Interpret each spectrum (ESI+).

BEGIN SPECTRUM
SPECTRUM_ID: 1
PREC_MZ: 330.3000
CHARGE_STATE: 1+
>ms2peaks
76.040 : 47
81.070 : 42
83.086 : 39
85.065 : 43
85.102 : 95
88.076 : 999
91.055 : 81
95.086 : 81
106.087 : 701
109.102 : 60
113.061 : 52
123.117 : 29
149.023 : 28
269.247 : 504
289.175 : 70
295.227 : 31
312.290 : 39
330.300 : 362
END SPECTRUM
Fragment formulas: 269.247 C17H33O2+, 106.087 C4H12NO2+, 88.076 C4H10NO+, 85.102 C6H13+. [M+H]+ of C19H39NO3; a weak lead is N,N-bis(2-hydroxyethyl)pentadecanamide, CCCCCCCCCCCCCCC(=O)N(CCO)CCO or something close to it. Likely class: Fatty Acyls. Estimated probability 0.51. Eluted at 10.5 min.
Ranked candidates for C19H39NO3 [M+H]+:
0.51 N,N-bis(2-hydroxyethyl)pentadecanamide, CCCCCCCCCCCCCCC(=O)N(CCO)CCO
0.49 something else

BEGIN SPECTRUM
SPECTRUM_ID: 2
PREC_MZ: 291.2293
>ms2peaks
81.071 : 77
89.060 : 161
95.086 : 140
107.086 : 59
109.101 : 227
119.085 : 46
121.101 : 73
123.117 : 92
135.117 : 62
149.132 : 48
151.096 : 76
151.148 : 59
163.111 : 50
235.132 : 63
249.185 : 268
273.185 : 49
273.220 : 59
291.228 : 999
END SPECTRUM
Mass differences fit H2O to 273.220. Tentative composition C17H32NaO2+. This ion alone may not settle the call. Estimated probability 0.76. Eluted at 10.5 min.

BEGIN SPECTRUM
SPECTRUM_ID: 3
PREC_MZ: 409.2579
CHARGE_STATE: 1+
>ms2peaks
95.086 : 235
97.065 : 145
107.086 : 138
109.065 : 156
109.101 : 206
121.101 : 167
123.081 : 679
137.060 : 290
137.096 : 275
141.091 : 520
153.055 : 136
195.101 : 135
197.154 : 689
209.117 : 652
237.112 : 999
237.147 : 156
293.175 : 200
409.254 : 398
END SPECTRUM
Peaks explained: 237.112 C13H17O4+, 209.117 C12H17O3+, 197.154 C12H21O2+, 141.091 C8H13O2+. Tentative composition C23H37O6+. Estimated probability 0.51. Eluted at 10.5 min.

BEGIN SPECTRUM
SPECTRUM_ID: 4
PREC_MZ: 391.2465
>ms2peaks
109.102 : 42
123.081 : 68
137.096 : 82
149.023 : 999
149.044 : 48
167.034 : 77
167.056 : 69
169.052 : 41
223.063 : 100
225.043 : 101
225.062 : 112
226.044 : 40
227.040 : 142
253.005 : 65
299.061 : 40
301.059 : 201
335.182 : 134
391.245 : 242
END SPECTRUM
Likely formula C21H36O5 ([M+Na]+, ion C21H36NaO5+). This ion alone may not settle the call. Estimated probability 0.75. Eluted at 10.5 min.

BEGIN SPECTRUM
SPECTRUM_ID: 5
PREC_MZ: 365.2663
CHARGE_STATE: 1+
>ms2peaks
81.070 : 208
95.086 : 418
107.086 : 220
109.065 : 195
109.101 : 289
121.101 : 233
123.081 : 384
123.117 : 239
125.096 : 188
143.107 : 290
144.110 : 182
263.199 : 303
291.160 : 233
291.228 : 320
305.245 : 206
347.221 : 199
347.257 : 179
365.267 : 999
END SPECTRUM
Mass differences fit H2O to 347.257, C2H4O2 to 305.245. Tentative composition C22H37O4+. This ion alone may not settle the call. Estimated probability 0.74. Eluted at 10.5 min.

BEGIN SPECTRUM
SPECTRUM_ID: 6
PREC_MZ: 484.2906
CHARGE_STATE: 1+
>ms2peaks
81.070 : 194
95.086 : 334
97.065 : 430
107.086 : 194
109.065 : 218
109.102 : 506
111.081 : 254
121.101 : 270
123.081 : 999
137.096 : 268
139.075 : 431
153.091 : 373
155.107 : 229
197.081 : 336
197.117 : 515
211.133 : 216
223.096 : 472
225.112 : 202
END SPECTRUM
Assigned ions: 223.096 C12H15O4+, 197.117 C11H17O3+, 139.075 C8H11O2+, 109.102 C8H13+. Likely formula C25H38O8 ([M+NH4]+, ion C25H42NO8+). Estimated probability 0.85. Eluted at 10.5 min.

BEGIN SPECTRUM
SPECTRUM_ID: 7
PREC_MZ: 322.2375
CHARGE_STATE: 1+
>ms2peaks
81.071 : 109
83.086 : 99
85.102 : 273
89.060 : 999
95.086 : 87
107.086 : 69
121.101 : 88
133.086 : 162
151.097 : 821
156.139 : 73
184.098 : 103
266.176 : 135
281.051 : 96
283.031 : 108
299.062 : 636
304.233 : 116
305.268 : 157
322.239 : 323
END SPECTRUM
Mass differences fit C4H8 to 266.176. Main product ions: 266.176 C15H24NO3+, 85.102 C6H13+. Tentative composition C19H32NO3+. Eluted at 10.5 min.

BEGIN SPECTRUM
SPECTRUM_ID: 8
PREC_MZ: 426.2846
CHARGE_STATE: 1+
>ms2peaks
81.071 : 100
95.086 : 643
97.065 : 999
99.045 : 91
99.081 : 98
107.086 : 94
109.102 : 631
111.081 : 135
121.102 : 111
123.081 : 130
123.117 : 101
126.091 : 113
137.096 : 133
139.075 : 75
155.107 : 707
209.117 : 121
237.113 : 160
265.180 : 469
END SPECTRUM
Assigned ions: 265.180 C16H25O3+, 237.113 C13H17O4+, 155.107 C9H15O2+, 109.102 C8H13+, 97.065 C6H9O+, 95.086 C7H11+. Tentative composition C23H40NO6+. Estimated probability 0.84. Eluted at 10.5 min.

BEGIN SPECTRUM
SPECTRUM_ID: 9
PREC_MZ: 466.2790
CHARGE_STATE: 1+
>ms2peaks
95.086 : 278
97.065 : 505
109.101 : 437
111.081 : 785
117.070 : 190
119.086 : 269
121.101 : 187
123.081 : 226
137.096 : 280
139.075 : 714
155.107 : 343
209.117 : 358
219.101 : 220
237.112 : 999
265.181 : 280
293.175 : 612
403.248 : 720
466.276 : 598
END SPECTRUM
Small ions: 119.086 C9H11+, 117.070 C9H9+, 109.101 C8H13+, 95.086 C7H11+. Formula candidates: C25H40NO7+ 0.59. Eluted at 10.5 min.

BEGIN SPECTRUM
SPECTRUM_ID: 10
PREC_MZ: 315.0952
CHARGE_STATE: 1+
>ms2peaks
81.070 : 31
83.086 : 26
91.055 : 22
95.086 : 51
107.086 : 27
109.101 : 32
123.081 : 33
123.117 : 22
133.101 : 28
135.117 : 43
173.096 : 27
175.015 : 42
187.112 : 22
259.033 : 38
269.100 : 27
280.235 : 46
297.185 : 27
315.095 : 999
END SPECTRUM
Mass differences fit C4H8 to 259.033. Small ions: 135.117 C10H15+, 133.101 C10H13+, 109.101 C8H13+, 95.086 C7H11+, 81.070 C6H9+. Eluted at 10.5 min.

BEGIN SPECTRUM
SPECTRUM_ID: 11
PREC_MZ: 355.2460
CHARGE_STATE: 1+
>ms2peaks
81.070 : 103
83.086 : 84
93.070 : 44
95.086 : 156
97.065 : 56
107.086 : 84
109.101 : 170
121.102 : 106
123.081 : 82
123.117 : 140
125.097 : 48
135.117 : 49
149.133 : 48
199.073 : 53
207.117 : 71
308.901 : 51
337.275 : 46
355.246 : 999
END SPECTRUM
Small ions: 123.117 C9H15+, 109.101 C8H13+, 107.086 C8H11+, 95.086 C7H11+, 81.070 C6H9+. Eluted at 10.6 min.

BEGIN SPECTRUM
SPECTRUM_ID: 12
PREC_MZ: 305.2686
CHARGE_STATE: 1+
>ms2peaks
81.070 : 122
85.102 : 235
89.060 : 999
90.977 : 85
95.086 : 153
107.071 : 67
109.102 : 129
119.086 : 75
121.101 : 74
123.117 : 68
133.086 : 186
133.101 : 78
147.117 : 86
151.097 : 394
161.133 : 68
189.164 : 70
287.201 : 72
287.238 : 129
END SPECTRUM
[M+H]+ of C17H36O4; a weak lead is 2-[2-(2-undecoxyethoxy)ethoxy]ethanol, CCCCCCCCCCCOCCOCCOCCO or something close to it. Likely class: Organooxygen compounds. Estimated probability 0.66. Eluted at 10.6 min.
Ranked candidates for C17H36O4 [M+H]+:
0.66 2-[2-(2-undecoxyethoxy)ethoxy]ethanol, CCCCCCCCCCCOCCOCCOCCO
0.03 2-[2-[2-(8-methyldecoxy)ethoxy]ethoxy]ethanol, CCC(C)CCCCCCCOCCOCCOCCO
0.31 something else

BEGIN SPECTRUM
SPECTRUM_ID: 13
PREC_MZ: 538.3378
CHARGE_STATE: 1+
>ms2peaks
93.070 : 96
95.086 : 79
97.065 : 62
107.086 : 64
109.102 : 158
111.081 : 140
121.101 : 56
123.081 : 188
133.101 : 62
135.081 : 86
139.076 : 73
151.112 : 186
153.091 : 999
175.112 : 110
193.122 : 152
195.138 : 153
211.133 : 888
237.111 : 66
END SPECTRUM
Likely formula C29H44O8 ([M+NH4]+, ion C29H48NO8+). Estimated probability 0.72. Eluted at 10.6 min.

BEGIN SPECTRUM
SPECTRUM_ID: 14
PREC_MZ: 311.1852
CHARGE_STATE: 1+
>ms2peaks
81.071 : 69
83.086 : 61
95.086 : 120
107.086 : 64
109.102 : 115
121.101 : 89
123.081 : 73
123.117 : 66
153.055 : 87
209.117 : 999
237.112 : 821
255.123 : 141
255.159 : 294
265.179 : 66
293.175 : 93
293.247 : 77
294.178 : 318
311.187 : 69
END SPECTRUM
Mass differences fit C4H8 to 255.123. Main product ions: 237.112 C13H17O4+, 209.117 C12H17O3+. Likely formula C17H26O5 ([M+H]+, ion C17H27O5+). Estimated probability 0.71. Eluted at 10.6 min.

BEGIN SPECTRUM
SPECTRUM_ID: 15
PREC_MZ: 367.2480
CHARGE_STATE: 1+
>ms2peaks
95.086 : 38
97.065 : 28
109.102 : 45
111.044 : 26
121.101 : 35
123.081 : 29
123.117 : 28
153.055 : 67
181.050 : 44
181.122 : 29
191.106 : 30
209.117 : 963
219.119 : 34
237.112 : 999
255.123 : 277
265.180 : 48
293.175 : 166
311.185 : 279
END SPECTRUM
Mass differences fit C4H8 to 311.185. Fragments: 237.112 C13H17O4+, 209.117 C12H17O3+. Likely formula C21H34O5 ([M+H]+, ion C21H35O5+). Estimated probability 0.86. Eluted at 10.6 min.

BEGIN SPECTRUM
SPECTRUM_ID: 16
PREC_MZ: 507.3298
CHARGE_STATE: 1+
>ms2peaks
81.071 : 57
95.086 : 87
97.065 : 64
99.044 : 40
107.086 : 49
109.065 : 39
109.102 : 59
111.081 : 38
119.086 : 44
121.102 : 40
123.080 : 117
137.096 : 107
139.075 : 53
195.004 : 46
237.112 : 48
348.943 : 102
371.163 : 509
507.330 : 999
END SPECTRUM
Tentative composition C27H48NaO7+. This ion alone may not settle the call. Eluted at 10.6 min.

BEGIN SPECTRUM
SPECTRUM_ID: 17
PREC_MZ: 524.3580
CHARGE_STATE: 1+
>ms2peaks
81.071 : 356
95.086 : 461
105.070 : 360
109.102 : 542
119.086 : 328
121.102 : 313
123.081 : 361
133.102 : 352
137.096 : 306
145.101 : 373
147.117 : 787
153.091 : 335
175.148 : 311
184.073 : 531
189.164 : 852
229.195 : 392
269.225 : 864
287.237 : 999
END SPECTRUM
Small ions: 147.117 C11H15+, 145.101 C11H13+, 109.102 C8H13+, 105.070 C8H9+, 95.086 C7H11+. Eluted at 10.7 min.

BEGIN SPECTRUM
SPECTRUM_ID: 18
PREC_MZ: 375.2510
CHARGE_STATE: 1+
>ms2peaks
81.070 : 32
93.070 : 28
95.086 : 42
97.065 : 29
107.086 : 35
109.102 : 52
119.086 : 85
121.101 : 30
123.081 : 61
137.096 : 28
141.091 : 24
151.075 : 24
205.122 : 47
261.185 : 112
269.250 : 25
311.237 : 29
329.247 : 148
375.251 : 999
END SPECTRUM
Mass differences fit CH2O2 to 329.247, CH2O2 + H2O to 311.237. Formula candidates: C23H35O4+ 0.70; C21H36NaO4+ 0.11. Assuming C23H35O4+: assigned ions: 329.247 C22H33O2+, 261.185 C17H25O2+, 119.086 C9H11+, 109.102 C8H13+. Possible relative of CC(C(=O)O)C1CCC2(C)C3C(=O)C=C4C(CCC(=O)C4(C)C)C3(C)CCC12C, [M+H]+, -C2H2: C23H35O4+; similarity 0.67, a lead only. Eluted at 10.7 min.

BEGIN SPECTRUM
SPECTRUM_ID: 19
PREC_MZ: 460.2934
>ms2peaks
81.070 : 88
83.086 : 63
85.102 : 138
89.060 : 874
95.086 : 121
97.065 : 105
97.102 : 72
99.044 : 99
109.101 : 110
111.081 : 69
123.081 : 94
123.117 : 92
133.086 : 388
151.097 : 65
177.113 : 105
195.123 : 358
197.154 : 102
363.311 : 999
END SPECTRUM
Fragments: 363.311 C20H43O5+, 195.123 C8H19O5+, 133.086 C6H13O3+, 95.086 C7H11+, 89.060 C4H9O2+, 85.102 C6H13+. [M+NH4]+ of C20H42O8S; a weak lead is CCCCCCCCCCCCOCCOCCOCCOCCOS(=O)(=O)O or something close to it. Likely class: Organic sulfuric acids and derivatives. Estimated probability 0.51. Eluted at 10.7 min.
Ranked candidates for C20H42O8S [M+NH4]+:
0.51 CCCCCCCCCCCCOCCOCCOCCOCCOS(=O)(=O)O
0.49 something else

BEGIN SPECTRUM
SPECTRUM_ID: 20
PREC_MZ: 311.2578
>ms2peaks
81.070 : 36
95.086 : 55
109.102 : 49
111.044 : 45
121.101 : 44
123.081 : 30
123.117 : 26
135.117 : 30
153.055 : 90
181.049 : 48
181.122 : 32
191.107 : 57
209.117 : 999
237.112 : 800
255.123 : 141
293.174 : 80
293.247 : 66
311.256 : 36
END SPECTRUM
Ion formula C19H35O3+; adduct and structure open. This scan alone may not settle the call. Some main peaks are unassigned, so the spectrum may be mixed. Eluted at 10.7 min.

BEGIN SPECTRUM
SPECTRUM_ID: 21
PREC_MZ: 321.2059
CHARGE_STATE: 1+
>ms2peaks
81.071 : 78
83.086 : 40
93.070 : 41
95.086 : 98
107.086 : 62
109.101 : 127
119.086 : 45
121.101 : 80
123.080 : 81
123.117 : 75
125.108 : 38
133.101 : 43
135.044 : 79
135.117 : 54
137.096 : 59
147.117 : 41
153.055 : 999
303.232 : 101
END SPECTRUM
Peaks explained: 153.055 C8H9O3+, 109.101 C8H13+. Likely formula C19H28O4 ([M+H]+, ion C19H29O4+). Estimated probability 0.88. Eluted at 10.7 min.
Ranked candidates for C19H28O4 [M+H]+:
0.06 CCCCCCCCCCC(=O)Oc1ccc(C(C)=O)c(O)c1 (in silico)
0.04 CCCCCCCCCCC(=O)Oc1ccc(C=O)cc1OC (in silico)
0.90 something else

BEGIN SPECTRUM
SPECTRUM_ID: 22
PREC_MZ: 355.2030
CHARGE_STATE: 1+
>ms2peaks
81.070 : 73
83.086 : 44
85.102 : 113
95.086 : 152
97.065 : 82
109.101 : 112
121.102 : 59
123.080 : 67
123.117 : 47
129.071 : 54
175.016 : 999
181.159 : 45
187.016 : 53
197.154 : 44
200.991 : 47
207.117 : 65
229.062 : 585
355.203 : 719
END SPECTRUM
Fragments: 229.062 C10H14O4P+, 175.016 C6H8O4P+, 95.086 C7H11+. Likely formula C19H31O4P ([M+H]+, ion C19H32O4P+). Likely class: Organic phosphoric acids and derivatives. Estimated probability 0.88. Eluted at 10.7 min.

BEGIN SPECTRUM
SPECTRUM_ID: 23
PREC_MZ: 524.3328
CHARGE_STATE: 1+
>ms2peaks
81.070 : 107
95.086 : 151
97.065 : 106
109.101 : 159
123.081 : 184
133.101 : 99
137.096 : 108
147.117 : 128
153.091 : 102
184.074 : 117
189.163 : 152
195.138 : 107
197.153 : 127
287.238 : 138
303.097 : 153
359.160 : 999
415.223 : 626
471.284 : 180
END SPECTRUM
Small ions: 147.117 C11H15+, 109.101 C8H13+, 97.065 C6H9O+, 95.086 C7H11+, 81.070 C6H9+. Eluted at 10.7 min.

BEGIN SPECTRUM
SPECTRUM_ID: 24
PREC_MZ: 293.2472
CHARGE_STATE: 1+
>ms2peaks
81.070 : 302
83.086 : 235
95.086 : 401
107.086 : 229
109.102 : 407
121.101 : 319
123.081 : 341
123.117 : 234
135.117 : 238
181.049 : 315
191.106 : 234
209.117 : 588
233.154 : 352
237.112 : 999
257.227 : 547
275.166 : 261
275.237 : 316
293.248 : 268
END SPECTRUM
Mass differences fit H2O to 275.237, 2 H2O to 257.227. Ion formula C19H33O2+; adduct and structure open. Estimated probability 1.00. Eluted at 10.8 min.

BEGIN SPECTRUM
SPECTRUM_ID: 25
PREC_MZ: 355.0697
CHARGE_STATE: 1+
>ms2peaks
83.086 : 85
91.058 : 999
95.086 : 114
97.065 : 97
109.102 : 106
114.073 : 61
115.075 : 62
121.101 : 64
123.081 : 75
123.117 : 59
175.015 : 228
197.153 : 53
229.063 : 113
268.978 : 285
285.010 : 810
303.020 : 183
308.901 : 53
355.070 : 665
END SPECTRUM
Small ions: 123.117 C9H15+, 109.102 C8H13+, 95.086 C7H11+, 83.086 C6H11+. Eluted at 10.8 min.

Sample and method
Instrument: Q Exactive
This injection: run type: blank; method: IODA acquisition, positive mode
Title: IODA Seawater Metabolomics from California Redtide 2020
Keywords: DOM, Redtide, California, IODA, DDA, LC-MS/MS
